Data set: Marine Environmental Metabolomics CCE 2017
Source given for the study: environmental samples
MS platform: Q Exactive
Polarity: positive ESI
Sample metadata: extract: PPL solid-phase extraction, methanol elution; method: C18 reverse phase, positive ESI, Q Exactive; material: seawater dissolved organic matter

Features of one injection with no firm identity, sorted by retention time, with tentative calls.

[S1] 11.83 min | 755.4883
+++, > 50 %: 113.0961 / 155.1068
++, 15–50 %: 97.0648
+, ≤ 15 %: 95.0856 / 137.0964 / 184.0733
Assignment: Candidate ion formulas, none certain: C48H67O7+ (100% of fragment height); C41H72O10P+ (100% of fragment height). Top candidate: [M+H]+ of C48H66O7. If C48H67O7+: peaks explained: 155.1068 C9H15O2+, 113.0961 C7H13O+, 97.0648 C6H9O+, 95.0856 C7H11+.

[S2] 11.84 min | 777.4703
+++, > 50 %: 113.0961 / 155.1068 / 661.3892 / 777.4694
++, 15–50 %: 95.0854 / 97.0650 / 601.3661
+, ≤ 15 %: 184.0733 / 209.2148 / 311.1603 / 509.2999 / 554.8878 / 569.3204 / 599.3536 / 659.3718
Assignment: Fragments with one fitting formula: 155.1068 C9H15O2+, 113.0961 C7H13O+, 97.0650 C6H9O+, 95.0854 C7H11+.

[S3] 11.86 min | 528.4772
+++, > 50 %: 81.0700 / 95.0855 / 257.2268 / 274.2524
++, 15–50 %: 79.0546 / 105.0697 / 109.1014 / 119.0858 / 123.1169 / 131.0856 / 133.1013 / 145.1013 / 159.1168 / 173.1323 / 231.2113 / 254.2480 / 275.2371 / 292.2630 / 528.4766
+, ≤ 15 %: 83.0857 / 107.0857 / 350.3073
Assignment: Ion formula probably C35H62NO2+.
Assigned peaks: 79.0546: C6H7+ | 81.0700: C6H9+ | 83.0857: C6H11+ | 95.0855: C7H11+ | 105.0697: C8H9+ | 107.0857: C8H11+ | 109.1014: C8H13+ | 119.0858: C9H11+ | 123.1169: C9H15+ | 131.0856: C10H11+ | 133.1013: C10H13+ | 145.1013: C11H13+ | 159.1168: C12H15+ | 173.1323: C13H17+ | 231.2113: C17H27+ | 254.2480: C16H32NO+ | 257.2268: C19H29+ | 274.2524: C19H32N+ | 275.2371: C19H31O+ | 292.2630: C19H34NO+ | 528.4766: precursor
